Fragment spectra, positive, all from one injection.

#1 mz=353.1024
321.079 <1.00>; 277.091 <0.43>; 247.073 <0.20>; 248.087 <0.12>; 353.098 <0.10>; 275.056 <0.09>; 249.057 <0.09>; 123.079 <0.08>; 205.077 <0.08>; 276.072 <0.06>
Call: No formula scored well. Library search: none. Retention time: 4.1 min.

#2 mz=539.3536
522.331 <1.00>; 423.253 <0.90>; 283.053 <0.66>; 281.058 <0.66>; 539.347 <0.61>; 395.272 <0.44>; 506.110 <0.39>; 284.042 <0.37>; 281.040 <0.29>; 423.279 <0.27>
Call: Neutral losses: NH3 to 522.331. No formula scored well. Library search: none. Retention time: 4.4 min.

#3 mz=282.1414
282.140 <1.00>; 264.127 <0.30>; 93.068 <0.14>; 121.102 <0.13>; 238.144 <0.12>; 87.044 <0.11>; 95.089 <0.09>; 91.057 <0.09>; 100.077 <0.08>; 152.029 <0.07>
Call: Fragments with one fitting formula: 87.044 C4H7O2+. No formula scored well. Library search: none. Retention time: 4.9 min.

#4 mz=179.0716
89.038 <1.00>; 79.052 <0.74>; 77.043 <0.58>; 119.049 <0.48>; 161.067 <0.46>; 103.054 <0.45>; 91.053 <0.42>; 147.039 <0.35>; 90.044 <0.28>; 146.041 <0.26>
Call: Fragments: 119.049 C8H7O+, 103.054 C8H7+, 91.053 C7H7+, 89.038 C7H5+. Composition C10H11O3+; not identified further. Some main peaks are unassigned, so the spectrum may be mixed. Retention time: 3.1 min.

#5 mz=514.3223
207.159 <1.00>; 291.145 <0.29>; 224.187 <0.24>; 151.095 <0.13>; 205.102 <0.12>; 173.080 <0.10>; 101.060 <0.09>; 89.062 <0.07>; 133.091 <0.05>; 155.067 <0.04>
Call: Fragments: 207.159 C10H23O4+, 205.102 C16H13+, 173.080 C8H13O4+. Ion C23H48NO11+, likely [M+NH4]+ of C23H44O11; structure open. (p = 0.72). Retention time: 3.6 min.

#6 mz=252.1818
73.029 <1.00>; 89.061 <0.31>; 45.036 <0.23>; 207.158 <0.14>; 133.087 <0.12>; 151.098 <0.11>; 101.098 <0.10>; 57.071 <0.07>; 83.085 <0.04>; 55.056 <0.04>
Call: Fragments: 207.158 C10H23O4+, 151.098 C6H15O4+, 133.087 C6H13O3+, 101.098 C6H13O+, 89.061 C4H9O2+, 73.029 C3H5O2+. Tentatively 2-[2-(2-butoxyethoxy)ethoxy]ethyl formate, CCCCOCCOCCOCCOC=O or a related isomer (C11H22O5, [M+NH4]+). Likely class: Carboxylic acids and derivatives. (p = 0.52). Retention time: 4.1 min.
Possible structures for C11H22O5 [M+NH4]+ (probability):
  2-[2-(2-butoxyethoxy)ethoxy]ethyl formate, CCCCOCCOCCOCCOC=O 0.42
  not listed 0.58

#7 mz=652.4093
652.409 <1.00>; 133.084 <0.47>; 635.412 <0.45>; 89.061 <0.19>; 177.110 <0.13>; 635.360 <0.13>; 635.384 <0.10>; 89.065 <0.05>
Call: Neutral losses: NH3 to 635.384. Main product ions: 635.384 C28H59O15+, 133.084 C6H13O3+, 89.061 C4H9O2+. Likely HO-PEG14-OH, OCCOCCOCCOCCOCCOCCOCCOCCOCCOCCOCCOCCOCCOCCO (C28H58O15, [M+NH4]+). Retention time: 2.6 min.

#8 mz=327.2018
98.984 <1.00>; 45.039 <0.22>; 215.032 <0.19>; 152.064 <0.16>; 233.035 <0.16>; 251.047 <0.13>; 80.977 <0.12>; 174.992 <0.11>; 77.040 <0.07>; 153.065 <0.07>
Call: Tentative composition C14H31O8+. Another ion of the same compound would help confirm this. Some main peaks are unassigned, so the spectrum may be mixed. Retention time: 2.3 min.

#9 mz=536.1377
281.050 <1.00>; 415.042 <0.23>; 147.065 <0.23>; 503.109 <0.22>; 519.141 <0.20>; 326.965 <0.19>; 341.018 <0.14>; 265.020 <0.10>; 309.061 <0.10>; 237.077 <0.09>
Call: Reads as siloxane background ion. (p = 0.95). Retention time: 4.0 min.

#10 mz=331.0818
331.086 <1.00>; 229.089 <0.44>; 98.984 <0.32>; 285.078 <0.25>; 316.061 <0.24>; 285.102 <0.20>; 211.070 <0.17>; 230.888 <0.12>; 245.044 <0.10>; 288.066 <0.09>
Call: Neutral losses: CH2O2 to 285.078. No formula scored well. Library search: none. Retention time: 3.4 min.

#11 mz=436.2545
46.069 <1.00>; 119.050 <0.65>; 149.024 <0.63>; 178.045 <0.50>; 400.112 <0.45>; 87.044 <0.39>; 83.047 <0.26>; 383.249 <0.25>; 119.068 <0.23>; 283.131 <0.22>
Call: Fragments with one fitting formula: 87.044 C4H7O2+. No formula scored well. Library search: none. Retention time: 4.7 min.

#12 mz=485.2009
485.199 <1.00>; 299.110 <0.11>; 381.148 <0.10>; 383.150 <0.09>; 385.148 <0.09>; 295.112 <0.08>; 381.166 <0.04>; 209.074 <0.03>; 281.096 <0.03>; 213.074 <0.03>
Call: Ion C21H34NaO11+, likely [M+Na]+ of C21H34O11; structure open. Likely class: Carboxylic acids and derivatives. A better scan would help confirm this. (p = 0.91). Retention time: 4.6 min.
Possible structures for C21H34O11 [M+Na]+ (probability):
  COC(=O)CC(C)OC(=O)CC(C)OC(=O)CC(C)OC(=O)CC(C)OC(=O)CC(C)O (in silico) 0.21
  not listed 0.79

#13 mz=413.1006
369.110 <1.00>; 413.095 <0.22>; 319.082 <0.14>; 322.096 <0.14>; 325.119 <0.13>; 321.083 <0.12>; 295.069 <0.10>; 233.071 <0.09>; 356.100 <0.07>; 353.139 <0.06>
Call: Neutral losses: CO2 to 369.110. Tentative formulas, best first: C17H21N2O8S+ (81% of fragment height). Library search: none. Retention time: 4.1 min.

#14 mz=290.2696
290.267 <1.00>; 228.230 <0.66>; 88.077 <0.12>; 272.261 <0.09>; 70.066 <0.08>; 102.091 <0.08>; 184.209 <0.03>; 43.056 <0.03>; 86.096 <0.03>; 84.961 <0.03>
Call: Neutral losses: H2O to 272.261. Composition C16H36NO3+; not identified further. A better scan would help confirm this. Retention time: 4.8 min.

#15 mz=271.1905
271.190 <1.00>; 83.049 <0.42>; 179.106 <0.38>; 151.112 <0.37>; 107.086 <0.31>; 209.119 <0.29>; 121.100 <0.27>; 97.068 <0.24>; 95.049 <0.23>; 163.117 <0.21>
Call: Peaks explained: 151.112 C10H15O+, 107.086 C8H11+, 83.049 C5H7O+. Composition C15H27O4+; not identified further. Retention time: 3.2 min.

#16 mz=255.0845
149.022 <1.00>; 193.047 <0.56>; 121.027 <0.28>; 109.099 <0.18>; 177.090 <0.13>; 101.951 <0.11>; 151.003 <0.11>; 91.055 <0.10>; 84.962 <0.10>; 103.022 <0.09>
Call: Fragments with one fitting formula: 91.055 C7H7+. Tentative formulas, best first: C10H16NaO6+ (65% of fragment height). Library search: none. Retention time: 2.6 min.

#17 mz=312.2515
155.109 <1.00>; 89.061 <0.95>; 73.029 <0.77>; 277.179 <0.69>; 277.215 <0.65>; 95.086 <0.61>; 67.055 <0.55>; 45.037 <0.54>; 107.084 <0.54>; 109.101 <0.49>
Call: Neutral losses: H2O + NH3 to 277.215. Fragments with one fitting formula: 95.086 C7H11+, 89.061 C4H9O2+, 73.029 C3H5O2+, 67.055 C5H7+. Possible markers: 89.061 (polyethylene glycol unit). No formula scored well. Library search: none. Retention time: 4.5 min.

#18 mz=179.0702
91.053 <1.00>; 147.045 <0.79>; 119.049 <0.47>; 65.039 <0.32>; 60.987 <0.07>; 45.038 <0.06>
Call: Neutral losses: CH4O to 147.045, C2H4O2 to 119.049. Fragments: 147.045 C9H7O2+, 91.053 C7H7+. [M+H]+ of C10H10O3; best candidate, uncertain: Methyl 4-hydroxycinnamate, COC(=O)C=Cc1ccc(O)cc1. (p = 0.68). Retention time: 4.3 min.
Possible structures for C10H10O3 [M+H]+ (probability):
  Methyl 4-hydroxycinnamate, COC(=O)C=Cc1ccc(O)cc1 0.68
  not listed 0.32

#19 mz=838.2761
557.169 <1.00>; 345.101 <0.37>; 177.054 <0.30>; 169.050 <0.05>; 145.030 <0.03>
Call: Main product ions: 345.101 C11H21O12+, 177.054 C10H9O3+, 169.050 C8H9O4+. Ion C38H48NO20+, likely [M+NH4]+ of C38H44O20; structure open. (p = 0.79). Retention time: 4.2 min.
Possible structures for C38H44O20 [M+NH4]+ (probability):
  COc1cc(C=CC(=O)OCC2OC(COC(C)=O)(OC3OC(COC(C)=O)C(O)C(O)C3OC(C)=O)C(OC(=O)C=Cc3ccc(O)c(OC)c3)C2O)ccc1O 0.28
  COc1cc(C=CC(=O)OCC2OC(COC(C)=O)(OC3OC(COC(C)=O)C(O)C(O)C3O)C(OC(=O)C=Cc3ccc(O)c(OC)c3)C2OC(C)=O)ccc1O 0.12
  COc1cc(C=CC(=O)OCC2OC(OC3(CO)OC(COC(C)=O)C(OC(C)=O)C3OC(=O)C=Cc3ccc(O)c(OC)c3)C(O)C(OC(C)=O)C2O)ccc1O 0.03
  Smiglaside C (Not validated), COc1cc(C=CC(=O)OCC2OC(CO)(OC3OC(COC(C)=O)C(OC(C)=O)C(O)C3OC(C)=O)C(OC(=O)C=Cc3ccc(O)c(OC)c3)C2O)ccc1O 0.03
  not listed 0.54

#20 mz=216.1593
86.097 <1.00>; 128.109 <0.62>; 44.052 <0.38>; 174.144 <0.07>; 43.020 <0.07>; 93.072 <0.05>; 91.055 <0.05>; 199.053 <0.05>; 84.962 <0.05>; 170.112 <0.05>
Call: Fragments with one fitting formula: 86.097 C5H12N+. Possible markers: 86.097 (leucine or isoleucine immonium). No formula scored well. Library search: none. Retention time: 4.4 min.

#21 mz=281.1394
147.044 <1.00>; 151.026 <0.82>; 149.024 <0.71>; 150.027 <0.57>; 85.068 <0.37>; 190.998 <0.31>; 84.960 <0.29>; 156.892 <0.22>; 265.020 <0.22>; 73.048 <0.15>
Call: Fragments: 149.024 C8H5O3+, 147.044 C9H7O2+. Tentative composition C15H21O5+. Some main peaks are unassigned, so the spectrum may be mixed. Retention time: 4.5 min.

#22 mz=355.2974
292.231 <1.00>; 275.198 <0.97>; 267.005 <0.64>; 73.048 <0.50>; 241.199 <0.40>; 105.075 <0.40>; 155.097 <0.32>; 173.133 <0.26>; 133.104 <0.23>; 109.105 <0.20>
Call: Fragments with one fitting formula: 173.133 C13H17+. No formula scored well. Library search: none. Retention time: 4.6 min.

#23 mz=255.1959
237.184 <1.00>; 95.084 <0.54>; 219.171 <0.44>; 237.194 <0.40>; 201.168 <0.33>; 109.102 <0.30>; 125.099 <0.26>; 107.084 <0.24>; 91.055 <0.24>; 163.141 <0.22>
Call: Neutral losses: H2O to 237.184. Fragments: 237.184 C15H25O2+, 109.102 C8H13+, 107.084 C8H11+, 95.084 C7H11+. Composition C15H27O3+; not identified further. Retention time: 4.9 min.

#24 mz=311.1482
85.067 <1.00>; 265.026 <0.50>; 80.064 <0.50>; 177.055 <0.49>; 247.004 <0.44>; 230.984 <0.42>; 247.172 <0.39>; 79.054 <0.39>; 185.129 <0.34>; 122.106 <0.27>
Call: Fragments with one fitting formula: 79.054 C6H7+. No formula scored well. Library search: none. Retention time: 4.1 min.

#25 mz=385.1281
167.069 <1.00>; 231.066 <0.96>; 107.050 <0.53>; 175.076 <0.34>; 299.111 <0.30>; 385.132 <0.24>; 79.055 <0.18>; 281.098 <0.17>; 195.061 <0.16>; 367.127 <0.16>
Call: Main product ions: 231.066 C13H11O4+, 175.076 C11H11O2+, 167.069 C9H11O3+, 107.050 C7H7O+. Ion C21H21O7+, likely [M+H]+ of C21H20O7; structure open. (p = 0.85). Retention time: 3.7 min.

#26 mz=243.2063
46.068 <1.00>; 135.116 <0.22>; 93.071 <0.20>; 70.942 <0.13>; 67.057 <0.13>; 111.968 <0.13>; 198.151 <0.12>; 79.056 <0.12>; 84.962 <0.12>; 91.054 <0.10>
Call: No formula scored well. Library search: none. Retention time: 3.7 min.

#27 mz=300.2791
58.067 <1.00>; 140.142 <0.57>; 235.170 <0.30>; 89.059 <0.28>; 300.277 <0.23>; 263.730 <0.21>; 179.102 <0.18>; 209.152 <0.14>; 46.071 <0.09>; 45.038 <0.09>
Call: Fragments with one fitting formula: 89.059 C4H9O2+. Possible markers: 89.059 (polyethylene glycol unit). No formula scored well. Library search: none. Retention time: 3.5 min.

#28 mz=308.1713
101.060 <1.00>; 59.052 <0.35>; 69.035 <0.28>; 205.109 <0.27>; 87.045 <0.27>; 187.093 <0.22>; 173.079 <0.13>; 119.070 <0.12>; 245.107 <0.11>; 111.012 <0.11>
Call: Composition C13H26NO7+; not identified further. Likely class: Carboxylic acids and derivatives. A better scan would help confirm this. (p = 0.98). Retention time: 3.6 min.

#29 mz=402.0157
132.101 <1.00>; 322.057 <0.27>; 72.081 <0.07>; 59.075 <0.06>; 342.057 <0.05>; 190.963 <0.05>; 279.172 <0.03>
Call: Neutral losses: SO3 to 322.057. Fragments with one fitting formula: 72.081 C4H10N+. No formula scored well. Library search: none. Retention time: 2.6 min.

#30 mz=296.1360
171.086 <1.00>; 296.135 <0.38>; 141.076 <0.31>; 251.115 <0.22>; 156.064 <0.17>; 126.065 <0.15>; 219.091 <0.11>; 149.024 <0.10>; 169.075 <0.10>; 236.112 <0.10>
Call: Neutral losses: CH3NO to 251.115. Fragments: 171.086 C6H11N4O2+, 141.076 C5H9N4O+. Ion C12H18N5O4+, likely [M+H]+ of C12H17N5O4; structure open. (p = 0.84). Retention time: 2.2 min.

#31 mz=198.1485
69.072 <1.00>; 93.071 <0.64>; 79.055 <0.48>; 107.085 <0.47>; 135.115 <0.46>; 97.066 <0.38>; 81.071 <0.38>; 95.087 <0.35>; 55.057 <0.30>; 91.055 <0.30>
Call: Neutral losses: C3H9NO2 to 107.085. Fragments: 93.071 C7H9+, 79.055 C6H7+. Composition C11H20NO2+; not identified further. (p = 0.99). Retention time: 3.9 min.
Possible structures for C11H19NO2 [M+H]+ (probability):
  azacyclododecane-2,12-dione, O=C1CCCCCCCCCC(=O)N1 0.10
  not listed 0.90

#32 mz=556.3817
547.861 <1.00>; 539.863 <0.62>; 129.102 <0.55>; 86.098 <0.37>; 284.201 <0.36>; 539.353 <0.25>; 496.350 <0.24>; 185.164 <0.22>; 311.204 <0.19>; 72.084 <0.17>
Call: Neutral losses: NH3 to 539.353. Fragments with one fitting formula: 86.098 C5H12N+. Possible markers: 86.098 (leucine or isoleucine immonium). No formula scored well. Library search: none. Retention time: 4.7 min.

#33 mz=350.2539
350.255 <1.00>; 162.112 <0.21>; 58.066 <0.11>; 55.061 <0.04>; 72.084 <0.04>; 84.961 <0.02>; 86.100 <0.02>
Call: Fragments with one fitting formula: 58.066 C3H8N+. Tentative formulas, best first: C17H36NO6+ (53% of fragment height). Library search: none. Retention time: 2.8 min.

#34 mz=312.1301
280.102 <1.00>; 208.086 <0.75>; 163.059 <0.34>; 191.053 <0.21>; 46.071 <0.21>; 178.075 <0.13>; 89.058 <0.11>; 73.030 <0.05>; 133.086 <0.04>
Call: No formula scored well. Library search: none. Retention time: 2.1 min.

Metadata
Source given for the study: unidentified soil organisms
MS platform: TripleTOF 5600
Method: positive mode, TripleTOF 5600
Material: soil
Study: Nitrogen deposition soil samples
MassIVE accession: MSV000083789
